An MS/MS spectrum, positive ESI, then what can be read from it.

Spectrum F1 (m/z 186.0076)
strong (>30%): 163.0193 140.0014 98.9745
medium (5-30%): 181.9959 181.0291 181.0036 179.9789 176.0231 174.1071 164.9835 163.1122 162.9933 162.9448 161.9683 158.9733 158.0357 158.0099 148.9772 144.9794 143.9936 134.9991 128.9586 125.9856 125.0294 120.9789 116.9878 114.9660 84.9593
Reads as calcium adduct ion (CaC6H7N2ONa+). This scan alone may not settle the call. (p = 0.89). tR 1.1 min.

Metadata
Acquired on: maXis
Run type: pooled QC
Dataset: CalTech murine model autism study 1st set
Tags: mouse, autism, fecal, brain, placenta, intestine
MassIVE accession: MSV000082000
